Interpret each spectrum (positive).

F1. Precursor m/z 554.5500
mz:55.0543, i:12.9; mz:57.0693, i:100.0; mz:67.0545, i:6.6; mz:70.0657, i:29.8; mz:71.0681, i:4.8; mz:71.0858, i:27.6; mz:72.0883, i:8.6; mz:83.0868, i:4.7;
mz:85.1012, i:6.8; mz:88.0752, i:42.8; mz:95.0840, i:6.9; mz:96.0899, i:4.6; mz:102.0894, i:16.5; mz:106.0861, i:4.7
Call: Tentative composition C35H72NO3+. Retention 3.1 min.
Annotated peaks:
55.0543 = C4H7+
57.0693 = C4H9+
67.0545 = C5H7+
71.0858 = C5H11+
83.0868 = C6H11+
85.1012 = C6H13+
95.0840 = C7H11+

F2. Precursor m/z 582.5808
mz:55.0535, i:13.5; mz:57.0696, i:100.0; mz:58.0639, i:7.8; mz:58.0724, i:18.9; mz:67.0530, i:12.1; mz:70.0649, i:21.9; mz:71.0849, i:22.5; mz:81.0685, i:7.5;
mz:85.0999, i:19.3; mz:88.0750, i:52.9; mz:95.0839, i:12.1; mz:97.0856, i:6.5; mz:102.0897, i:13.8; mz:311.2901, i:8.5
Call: Formula candidates: C37H76NO3+ (77% of fragment height). Top candidate: [M+H]+ of C37H75NO3. If C37H76NO3+: peaks explained: 102.0897 C5H12NO+, 95.0839 C7H11+, 88.0750 C4H10NO+, 85.0999 C6H13+, 81.0685 C6H9+, 71.0849 C5H11+, 70.0649 C4H8N+, 67.0530 C5H7+, 58.0639 C3H8N+, 57.0696 C4H9+, 55.0535 C4H7+. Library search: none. Retention 2.9 min.

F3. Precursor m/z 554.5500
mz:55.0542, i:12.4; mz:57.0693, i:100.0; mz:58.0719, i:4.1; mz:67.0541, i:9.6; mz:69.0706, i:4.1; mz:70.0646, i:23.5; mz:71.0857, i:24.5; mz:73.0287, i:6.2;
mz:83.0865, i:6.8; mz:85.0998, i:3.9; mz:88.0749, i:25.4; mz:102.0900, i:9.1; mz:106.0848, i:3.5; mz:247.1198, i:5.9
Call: Tentative composition C35H72NO3+. Retention 2.8 min.
Annotated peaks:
55.0542 = C4H7+
57.0693 = C4H9+
67.0541 = C5H7+
69.0706 = C5H9+
71.0857 = C5H11+
73.0287 = C3H5O2+
83.0865 = C6H11+

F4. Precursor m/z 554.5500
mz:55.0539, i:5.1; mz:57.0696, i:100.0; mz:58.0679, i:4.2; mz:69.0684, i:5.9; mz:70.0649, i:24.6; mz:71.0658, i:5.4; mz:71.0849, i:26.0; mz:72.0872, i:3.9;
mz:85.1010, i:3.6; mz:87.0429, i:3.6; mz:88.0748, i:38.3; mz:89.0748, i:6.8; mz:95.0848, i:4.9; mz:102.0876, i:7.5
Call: Tentative composition C35H72NO3+. Retention 3.2 min.
Annotated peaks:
55.0539 = C4H7+
57.0696 = C4H9+
69.0684 = C5H9+
71.0849 = C5H11+
95.0848 = C7H11+

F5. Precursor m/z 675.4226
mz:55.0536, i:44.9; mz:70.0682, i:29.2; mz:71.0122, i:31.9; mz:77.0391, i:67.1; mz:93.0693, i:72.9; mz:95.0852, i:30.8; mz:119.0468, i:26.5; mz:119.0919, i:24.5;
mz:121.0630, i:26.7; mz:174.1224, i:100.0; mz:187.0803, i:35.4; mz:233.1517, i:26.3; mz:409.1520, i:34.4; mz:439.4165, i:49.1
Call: Low-mass fragments fit 77.0391 C6H5+, 71.0122 C3H3O2+, 55.0536 C4H7+. No formula scored well. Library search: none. Retention 3.2 min.

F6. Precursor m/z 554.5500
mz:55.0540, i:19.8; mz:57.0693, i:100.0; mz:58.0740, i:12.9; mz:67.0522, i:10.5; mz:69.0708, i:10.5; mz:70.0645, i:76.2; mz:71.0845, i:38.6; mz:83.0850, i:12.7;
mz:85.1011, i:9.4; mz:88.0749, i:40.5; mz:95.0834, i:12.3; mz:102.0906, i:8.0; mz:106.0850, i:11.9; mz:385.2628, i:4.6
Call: Tentative composition C35H72NO3+. Retention 3.0 min.
Annotated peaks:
55.0540 = C4H7+
57.0693 = C4H9+
69.0708 = C5H9+
71.0845 = C5H11+
83.0850 = C6H11+
85.1011 = C6H13+

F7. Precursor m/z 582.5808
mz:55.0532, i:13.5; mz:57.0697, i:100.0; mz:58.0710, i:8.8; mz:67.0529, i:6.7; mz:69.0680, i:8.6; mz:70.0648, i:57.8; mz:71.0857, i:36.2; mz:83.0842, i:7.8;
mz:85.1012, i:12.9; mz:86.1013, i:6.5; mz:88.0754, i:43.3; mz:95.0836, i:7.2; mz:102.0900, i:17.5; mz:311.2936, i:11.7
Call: Formula candidates: C37H76NO3+ (81% of fragment height). Top candidate: [M+H]+ of C37H75NO3. If C37H76NO3+: peaks explained: 311.2936 C20H39O2+, 102.0900 C5H12NO+, 95.0836 C7H11+, 88.0754 C4H10NO+, 85.1012 C6H13+, 83.0842 C6H11+, 71.0857 C5H11+, 70.0648 C4H8N+, 67.0529 C5H7+, 57.0697 C4H9+, 55.0532 C4H7+. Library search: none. Retention 3.0 min.

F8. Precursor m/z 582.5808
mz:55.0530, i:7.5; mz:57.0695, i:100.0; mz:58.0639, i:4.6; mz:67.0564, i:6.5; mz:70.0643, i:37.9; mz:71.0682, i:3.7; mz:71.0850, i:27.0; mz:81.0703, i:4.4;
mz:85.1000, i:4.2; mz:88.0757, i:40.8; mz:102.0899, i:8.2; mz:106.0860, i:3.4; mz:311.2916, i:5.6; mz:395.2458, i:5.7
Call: Formula candidates: C37H76NO3+ (78% of fragment height). Top candidate: [M+H]+ of C37H75NO3. If C37H76NO3+: peaks explained: 311.2916 C20H39O2+, 102.0899 C5H12NO+, 88.0757 C4H10NO+, 85.1000 C6H13+, 81.0703 C6H9+, 71.0850 C5H11+, 70.0643 C4H8N+, 58.0639 C3H8N+, 57.0695 C4H9+, 55.0530 C4H7+. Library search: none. Retention 3.1 min.

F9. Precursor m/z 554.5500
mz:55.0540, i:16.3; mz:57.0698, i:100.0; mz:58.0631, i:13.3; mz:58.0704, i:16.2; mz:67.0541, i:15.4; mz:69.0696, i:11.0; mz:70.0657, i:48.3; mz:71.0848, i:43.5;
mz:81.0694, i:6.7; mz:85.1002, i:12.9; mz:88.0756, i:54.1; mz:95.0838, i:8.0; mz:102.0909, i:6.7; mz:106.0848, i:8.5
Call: Tentative composition C35H72NO3+. Retention 2.8 min.
Annotated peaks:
55.0540 = C4H7+
57.0698 = C4H9+
67.0541 = C5H7+
69.0696 = C5H9+
71.0848 = C5H11+
81.0694 = C6H9+
85.1002 = C6H13+
95.0838 = C7H11+

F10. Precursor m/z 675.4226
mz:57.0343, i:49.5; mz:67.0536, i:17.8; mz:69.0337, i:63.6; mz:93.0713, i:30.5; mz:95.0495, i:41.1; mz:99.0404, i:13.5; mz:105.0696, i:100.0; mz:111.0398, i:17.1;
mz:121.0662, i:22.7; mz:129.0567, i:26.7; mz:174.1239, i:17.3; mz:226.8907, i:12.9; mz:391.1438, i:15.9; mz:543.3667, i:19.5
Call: Low-mass fragments fit 105.0696 C8H9+, 57.0343 C3H5O+. No formula scored well. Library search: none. Retention 3.2 min.

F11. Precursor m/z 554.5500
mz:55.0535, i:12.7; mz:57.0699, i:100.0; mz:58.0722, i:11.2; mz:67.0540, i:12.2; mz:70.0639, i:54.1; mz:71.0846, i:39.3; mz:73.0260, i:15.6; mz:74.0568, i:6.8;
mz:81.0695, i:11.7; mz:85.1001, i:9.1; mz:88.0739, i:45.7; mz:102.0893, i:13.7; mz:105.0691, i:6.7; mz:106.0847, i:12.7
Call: Tentative composition C35H72NO3+. Retention 3.0 min.
Annotated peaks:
55.0535 = C4H7+
57.0699 = C4H9+
67.0540 = C5H7+
71.0846 = C5H11+
81.0695 = C6H9+
85.1001 = C6H13+
105.0691 = C8H9+

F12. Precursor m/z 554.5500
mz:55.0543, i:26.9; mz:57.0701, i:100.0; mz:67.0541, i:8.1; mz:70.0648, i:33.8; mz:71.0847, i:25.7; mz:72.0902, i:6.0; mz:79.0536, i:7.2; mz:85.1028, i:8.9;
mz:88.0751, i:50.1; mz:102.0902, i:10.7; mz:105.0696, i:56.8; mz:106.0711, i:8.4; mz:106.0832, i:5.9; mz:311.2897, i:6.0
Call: Tentative composition C35H72NO3+. Retention 3.0 min.
Annotated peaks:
55.0543 = C4H7+
57.0701 = C4H9+
67.0541 = C5H7+
71.0847 = C5H11+
79.0536 = C6H7+
105.0696 = C8H9+

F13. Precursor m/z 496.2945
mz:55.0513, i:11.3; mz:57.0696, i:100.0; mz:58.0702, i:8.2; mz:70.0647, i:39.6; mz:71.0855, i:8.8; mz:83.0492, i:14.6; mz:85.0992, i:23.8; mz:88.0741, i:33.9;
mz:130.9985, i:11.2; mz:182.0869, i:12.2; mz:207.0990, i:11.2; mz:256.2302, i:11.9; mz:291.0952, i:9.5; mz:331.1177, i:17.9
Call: Tentative composition C28H44NNaO3P+. This ion alone may not settle the call. Retention 2.9 min.
Annotated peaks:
57.0696 = C4H9+
70.0647 = C4H8N+
71.0855 = C5H11+

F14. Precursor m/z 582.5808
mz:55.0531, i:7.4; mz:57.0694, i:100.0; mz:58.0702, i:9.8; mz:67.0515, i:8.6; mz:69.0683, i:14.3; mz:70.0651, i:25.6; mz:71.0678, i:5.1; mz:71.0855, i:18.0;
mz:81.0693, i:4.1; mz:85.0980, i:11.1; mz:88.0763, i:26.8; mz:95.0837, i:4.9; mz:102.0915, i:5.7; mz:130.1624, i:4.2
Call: Formula candidates: C37H76NO3+ (64% of fragment height). Top candidate: [M+H]+ of C37H75NO3. If C37H76NO3+: peaks explained: 102.0915 C5H12NO+, 95.0837 C7H11+, 88.0763 C4H10NO+, 81.0693 C6H9+, 71.0855 C5H11+, 70.0651 C4H8N+, 69.0683 C5H9+, 57.0694 C4H9+, 55.0531 C4H7+. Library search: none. Retention 3.0 min.

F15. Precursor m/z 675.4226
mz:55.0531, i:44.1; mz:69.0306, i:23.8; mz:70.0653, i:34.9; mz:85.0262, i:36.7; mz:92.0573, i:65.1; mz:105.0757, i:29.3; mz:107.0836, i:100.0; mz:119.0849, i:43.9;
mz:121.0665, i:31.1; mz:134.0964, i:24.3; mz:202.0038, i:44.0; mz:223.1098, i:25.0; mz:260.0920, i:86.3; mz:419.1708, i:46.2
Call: Low-mass fragments fit 134.0964 C9H12N+, 70.0653 C4H8N+, 55.0531 C4H7+. No formula scored well. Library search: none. Retention 3.2 min.

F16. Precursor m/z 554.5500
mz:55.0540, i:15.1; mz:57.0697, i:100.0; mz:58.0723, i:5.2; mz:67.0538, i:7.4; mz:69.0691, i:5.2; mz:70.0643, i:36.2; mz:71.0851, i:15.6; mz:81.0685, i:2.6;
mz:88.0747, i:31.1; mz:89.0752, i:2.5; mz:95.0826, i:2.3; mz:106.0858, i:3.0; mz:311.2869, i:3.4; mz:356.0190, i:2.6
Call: Tentative composition C35H72NO3+. Retention 2.9 min.
Annotated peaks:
55.0540 = C4H7+
57.0697 = C4H9+
67.0538 = C5H7+
69.0691 = C5H9+
71.0851 = C5H11+

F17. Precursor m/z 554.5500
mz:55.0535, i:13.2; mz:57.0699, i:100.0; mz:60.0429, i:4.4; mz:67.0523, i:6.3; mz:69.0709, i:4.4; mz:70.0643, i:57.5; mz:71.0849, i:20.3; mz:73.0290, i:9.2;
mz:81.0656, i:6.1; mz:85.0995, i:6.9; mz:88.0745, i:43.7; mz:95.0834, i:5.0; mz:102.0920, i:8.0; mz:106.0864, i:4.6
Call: Tentative composition C35H72NO3+. Retention 2.8 min.
Annotated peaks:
55.0535 = C4H7+
57.0699 = C4H9+
69.0709 = C5H9+
71.0849 = C5H11+
73.0290 = C3H5O2+
85.0995 = C6H13+

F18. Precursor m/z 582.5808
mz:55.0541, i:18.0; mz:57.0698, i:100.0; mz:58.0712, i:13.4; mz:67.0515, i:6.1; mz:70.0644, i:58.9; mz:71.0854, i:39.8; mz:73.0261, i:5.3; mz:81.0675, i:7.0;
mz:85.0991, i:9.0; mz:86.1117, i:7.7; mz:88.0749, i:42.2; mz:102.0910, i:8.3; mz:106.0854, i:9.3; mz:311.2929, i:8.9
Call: Formula candidates: C37H76NO3+ (66% of fragment height). Top candidate: [M+H]+ of C37H75NO3. If C37H76NO3+: fragments: 311.2929 C20H39O2+, 106.0854 C4H12NO2+, 102.0910 C5H12NO+, 88.0749 C4H10NO+, 71.0854 C5H11+, 70.0644 C4H8N+, 57.0698 C4H9+, 55.0541 C4H7+. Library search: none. Retention 3.0 min.

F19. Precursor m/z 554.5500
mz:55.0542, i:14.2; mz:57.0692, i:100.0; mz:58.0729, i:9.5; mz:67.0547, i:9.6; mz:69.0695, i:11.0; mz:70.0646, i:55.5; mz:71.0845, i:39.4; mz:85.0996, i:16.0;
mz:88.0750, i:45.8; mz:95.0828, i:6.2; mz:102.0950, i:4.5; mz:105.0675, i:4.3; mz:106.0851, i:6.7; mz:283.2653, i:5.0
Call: Tentative composition C35H72NO3+. Retention 3.0 min.
Annotated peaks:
55.0542 = C4H7+
57.0692 = C4H9+
67.0547 = C5H7+
69.0695 = C5H9+
71.0845 = C5H11+
85.0996 = C6H13+

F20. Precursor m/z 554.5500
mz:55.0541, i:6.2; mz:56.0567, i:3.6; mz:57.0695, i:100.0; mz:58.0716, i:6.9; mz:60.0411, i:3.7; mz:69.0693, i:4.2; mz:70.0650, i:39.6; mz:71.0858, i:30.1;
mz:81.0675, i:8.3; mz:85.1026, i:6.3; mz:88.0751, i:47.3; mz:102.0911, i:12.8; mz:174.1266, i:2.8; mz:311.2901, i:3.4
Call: Tentative composition C35H72NO3+. Retention 2.9 min.
Annotated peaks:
55.0541 = C4H7+
57.0695 = C4H9+
69.0693 = C5H9+
71.0858 = C5H11+

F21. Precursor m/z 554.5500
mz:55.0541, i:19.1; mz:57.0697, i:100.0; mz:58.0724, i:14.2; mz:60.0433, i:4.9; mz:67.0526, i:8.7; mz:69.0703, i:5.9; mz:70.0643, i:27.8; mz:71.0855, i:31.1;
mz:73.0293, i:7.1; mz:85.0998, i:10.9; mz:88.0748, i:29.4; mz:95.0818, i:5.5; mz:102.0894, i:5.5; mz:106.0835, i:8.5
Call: Tentative composition C35H72NO3+. Retention 3.2 min.
Annotated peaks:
55.0541 = C4H7+
57.0697 = C4H9+
67.0526 = C5H7+
69.0703 = C5H9+
71.0855 = C5H11+
73.0293 = C3H5O2+
85.0998 = C6H13+

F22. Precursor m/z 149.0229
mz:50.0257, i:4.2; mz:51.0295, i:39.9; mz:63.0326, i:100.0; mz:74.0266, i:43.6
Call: Tentative composition C8H5O3+. Some main peaks are unassigned, so the spectrum may be mixed. Retention 3.0 min.

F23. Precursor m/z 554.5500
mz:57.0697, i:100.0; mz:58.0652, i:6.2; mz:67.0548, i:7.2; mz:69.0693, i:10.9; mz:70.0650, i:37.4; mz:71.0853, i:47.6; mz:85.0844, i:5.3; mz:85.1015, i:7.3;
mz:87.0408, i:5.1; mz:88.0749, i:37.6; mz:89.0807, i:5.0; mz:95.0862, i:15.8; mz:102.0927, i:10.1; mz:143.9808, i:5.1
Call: Tentative composition C35H72NO3+. Retention 2.8 min.
Annotated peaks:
57.0697 = C4H9+
67.0548 = C5H7+
69.0693 = C5H9+
71.0853 = C5H11+
85.1015 = C6H13+
95.0862 = C7H11+

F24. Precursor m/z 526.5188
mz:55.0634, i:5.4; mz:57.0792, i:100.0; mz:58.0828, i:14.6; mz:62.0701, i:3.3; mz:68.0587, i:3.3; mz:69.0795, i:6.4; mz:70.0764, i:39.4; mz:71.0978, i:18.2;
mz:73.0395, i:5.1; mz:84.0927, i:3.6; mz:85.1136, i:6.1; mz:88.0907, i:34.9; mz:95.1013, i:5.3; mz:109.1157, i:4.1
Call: The ion is C33H68NO3+. A better scan would help confirm this. Some main peaks are unassigned, so the spectrum may be mixed. Retention 3.0 min.

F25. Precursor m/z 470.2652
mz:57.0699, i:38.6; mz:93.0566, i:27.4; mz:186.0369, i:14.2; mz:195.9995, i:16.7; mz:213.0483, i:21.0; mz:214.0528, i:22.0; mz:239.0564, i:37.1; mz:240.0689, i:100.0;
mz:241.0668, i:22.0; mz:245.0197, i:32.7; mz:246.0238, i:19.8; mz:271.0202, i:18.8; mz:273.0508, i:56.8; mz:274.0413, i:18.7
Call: Low-mass fragments fit 57.0699 C4H9+. Formula candidates: C23H40N3O5S+ (91% of fragment height). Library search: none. Retention 2.8 min.

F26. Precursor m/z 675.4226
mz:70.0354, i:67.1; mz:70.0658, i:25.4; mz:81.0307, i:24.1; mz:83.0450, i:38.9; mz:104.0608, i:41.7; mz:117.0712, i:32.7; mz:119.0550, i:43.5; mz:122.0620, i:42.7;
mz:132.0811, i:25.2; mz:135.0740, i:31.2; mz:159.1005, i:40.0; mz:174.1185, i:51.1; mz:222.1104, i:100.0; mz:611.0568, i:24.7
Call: Low-mass fragments fit 132.0811 C9H10N+, 70.0658 C4H8N+. No formula scored well. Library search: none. Retention 3.2 min.

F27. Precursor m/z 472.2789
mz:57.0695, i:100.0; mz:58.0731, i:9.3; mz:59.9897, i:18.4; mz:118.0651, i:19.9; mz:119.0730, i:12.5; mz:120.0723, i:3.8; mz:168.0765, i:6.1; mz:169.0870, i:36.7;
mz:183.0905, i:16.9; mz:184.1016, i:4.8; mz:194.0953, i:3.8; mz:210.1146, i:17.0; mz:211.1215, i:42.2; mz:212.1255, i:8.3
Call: Low-mass fragments fit 118.0651 C8H8N+, 57.0695 C4H9+. No formula scored well. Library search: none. Retention 3.0 min.

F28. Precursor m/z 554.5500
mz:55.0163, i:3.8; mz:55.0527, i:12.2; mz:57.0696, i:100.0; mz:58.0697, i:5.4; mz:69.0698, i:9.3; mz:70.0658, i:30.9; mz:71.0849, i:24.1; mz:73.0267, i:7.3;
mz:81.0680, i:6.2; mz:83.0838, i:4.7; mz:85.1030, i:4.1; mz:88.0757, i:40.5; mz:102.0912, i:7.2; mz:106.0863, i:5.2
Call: Tentative composition C35H72NO3+. Retention 2.9 min.
Annotated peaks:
55.0527 = C4H7+
57.0696 = C4H9+
69.0698 = C5H9+
71.0849 = C5H11+
73.0267 = C3H5O2+
81.0680 = C6H9+
83.0838 = C6H11+

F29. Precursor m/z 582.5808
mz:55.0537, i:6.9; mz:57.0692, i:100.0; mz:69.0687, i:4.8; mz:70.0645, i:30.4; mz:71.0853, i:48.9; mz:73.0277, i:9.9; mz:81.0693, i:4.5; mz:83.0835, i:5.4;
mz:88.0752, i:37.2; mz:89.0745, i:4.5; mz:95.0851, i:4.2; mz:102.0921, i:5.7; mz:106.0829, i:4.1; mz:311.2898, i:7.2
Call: Formula candidates: C37H76NO3+ (77% of fragment height). Top candidate: [M+H]+ of C37H75NO3. If C37H76NO3+: main product ions: 102.0921 C5H12NO+, 95.0851 C7H11+, 88.0752 C4H10NO+, 81.0693 C6H9+, 73.0277 C3H5O2+, 71.0853 C5H11+, 70.0645 C4H8N+, 69.0687 C5H9+, 57.0692 C4H9+, 55.0537 C4H7+. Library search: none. Retention 3.0 min.

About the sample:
Source: Antarctic bacteria
MS platform: Agilent QTOF
Run details: medium: ES
Project: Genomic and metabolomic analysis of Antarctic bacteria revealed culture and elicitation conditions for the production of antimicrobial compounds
